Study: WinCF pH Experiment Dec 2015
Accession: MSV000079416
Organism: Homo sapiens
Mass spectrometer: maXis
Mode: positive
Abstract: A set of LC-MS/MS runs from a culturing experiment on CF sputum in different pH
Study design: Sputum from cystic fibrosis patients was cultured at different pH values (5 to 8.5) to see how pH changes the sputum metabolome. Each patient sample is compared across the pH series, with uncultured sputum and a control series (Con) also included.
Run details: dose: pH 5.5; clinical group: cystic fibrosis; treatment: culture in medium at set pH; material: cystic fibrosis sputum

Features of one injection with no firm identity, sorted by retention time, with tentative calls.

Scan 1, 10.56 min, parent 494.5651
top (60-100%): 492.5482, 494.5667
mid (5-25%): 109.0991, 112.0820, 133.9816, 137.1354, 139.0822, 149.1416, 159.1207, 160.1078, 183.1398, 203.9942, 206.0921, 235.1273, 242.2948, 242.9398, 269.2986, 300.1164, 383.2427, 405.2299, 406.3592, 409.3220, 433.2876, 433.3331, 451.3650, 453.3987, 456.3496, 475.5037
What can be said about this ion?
Tentative composition C34H72N+. A better scan would help confirm this.

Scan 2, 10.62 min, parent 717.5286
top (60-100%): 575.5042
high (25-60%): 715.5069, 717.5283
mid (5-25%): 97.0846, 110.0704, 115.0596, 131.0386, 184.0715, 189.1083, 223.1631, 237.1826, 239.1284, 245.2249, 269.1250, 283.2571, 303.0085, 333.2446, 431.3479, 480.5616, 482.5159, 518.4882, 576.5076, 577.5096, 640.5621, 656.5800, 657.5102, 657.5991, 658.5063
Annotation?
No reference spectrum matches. No formula scored well. Precursor loses C2H4O2 to 657.5102. Fragments with one fitting formula: 110.0704 C5H8N3+.

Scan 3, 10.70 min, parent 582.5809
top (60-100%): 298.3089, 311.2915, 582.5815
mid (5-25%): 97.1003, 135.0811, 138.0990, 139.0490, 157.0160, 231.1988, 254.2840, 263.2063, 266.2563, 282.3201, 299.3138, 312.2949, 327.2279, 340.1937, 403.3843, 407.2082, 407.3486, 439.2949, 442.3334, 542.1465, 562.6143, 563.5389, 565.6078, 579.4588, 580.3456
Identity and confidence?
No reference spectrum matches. Tentative formulas, best first: C37H76NO3+ (score 0.43, explains 38%). Fragments with one fitting formula: 135.0811 C9H11O+, 97.1003 C7H13+.

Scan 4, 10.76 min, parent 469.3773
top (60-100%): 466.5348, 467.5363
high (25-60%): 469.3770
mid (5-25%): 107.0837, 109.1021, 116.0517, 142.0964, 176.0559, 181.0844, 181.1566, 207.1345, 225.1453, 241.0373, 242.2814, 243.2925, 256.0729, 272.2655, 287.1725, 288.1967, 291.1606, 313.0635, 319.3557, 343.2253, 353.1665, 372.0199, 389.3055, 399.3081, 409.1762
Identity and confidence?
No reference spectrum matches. No formula scored well. Fragments with one fitting formula: 142.0964 C6H12N3O+.

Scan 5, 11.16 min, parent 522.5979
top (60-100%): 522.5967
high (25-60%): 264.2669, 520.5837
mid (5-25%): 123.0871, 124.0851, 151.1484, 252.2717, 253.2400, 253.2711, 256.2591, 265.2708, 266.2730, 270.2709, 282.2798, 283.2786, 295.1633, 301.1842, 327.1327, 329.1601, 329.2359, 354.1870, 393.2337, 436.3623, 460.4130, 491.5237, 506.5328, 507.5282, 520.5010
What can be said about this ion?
Tentative composition C36H76N+. A better scan would help confirm this.

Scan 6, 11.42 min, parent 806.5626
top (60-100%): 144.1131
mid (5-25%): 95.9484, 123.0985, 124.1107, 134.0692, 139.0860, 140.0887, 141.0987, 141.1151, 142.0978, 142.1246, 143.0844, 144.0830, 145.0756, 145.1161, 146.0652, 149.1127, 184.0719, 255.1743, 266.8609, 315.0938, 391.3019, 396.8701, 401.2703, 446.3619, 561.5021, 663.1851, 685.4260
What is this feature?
A weak lead: PC 38:6, C46H81NO8P, [M]+. Confidence 0.58.
Peak assignments: 124.1107: C8H14N+ | 143.0844: C11H11+ | 184.0719: C5H15NO4P+ | 255.1743: C18H23O+ | 446.3619: C28H48NO3+

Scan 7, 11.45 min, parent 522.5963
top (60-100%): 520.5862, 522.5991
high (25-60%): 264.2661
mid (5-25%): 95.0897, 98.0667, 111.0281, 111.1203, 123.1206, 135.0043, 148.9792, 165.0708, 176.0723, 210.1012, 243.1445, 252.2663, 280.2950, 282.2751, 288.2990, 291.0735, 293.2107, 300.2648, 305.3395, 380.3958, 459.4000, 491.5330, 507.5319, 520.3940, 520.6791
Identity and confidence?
Tentative composition C36H76N+. A better scan would help confirm this. Some main peaks are unassigned, so the spectrum may be mixed.

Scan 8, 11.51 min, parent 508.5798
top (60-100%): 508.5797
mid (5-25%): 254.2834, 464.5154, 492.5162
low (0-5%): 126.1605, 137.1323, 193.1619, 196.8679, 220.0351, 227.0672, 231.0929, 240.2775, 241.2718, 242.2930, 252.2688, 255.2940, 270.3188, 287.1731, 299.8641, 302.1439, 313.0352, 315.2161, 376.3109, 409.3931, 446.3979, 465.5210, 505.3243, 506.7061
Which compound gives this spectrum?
Tentative composition C35H74N+.

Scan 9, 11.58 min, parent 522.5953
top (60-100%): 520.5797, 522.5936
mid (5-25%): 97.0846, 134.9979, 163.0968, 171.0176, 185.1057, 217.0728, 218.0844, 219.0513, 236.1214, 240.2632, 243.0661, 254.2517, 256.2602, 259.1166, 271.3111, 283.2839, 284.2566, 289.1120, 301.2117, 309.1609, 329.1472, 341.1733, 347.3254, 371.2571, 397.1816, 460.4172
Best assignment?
Tentative composition C36H76N+.

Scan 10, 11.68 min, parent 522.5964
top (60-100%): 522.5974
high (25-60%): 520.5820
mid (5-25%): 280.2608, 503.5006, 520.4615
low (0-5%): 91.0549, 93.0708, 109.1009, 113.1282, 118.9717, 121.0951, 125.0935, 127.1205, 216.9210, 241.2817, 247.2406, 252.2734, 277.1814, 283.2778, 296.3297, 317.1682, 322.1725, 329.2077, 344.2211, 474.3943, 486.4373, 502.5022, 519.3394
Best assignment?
Tentative composition C36H76N+.

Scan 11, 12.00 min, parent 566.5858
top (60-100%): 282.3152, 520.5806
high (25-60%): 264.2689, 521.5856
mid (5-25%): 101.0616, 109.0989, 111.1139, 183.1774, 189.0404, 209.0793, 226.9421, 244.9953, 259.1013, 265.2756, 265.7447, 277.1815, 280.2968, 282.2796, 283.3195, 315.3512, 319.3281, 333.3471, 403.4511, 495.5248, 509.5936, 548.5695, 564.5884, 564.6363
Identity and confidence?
Tentative composition C37H76NO2+. Confidence 0.60.
Peak assignments: 264.2689: C18H34N+ | 280.2968: C19H38N+ | 282.2796: C18H36NO+ | 282.3152: C19H40N+ | 520.5806: C36H74N+ (CH2O2 lost)

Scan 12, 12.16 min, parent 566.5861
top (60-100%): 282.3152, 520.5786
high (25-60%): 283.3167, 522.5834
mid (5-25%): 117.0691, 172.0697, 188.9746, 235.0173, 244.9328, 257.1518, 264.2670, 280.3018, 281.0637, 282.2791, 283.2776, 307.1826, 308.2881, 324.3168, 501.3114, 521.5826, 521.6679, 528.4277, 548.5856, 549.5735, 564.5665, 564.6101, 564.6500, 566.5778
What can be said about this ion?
Tentative composition C37H76NO2+. Confidence 0.58.
Peak assignments: 264.2670: C18H34N+ | 282.2791: C18H36NO+ | 282.3152: C19H40N+ | 520.5786: C36H74N+ (CH2O2 lost)

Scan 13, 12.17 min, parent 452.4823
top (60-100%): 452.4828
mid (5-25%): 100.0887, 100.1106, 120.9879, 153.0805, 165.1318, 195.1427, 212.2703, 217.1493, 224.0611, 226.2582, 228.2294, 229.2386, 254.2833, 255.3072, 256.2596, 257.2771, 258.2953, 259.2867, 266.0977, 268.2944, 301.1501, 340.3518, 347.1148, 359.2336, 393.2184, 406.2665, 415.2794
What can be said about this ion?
Tentative composition C30H62NO+. A better scan would help confirm this.

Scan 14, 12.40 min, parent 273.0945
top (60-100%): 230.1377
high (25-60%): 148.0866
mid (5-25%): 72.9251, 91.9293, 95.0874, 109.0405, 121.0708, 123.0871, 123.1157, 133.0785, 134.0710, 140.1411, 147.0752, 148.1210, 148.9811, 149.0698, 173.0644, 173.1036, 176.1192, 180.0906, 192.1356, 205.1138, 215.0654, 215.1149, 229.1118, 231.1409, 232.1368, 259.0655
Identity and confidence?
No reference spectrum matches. No formula scored well. Fragments with one fitting formula: 147.0752 C5H11N2O3+.
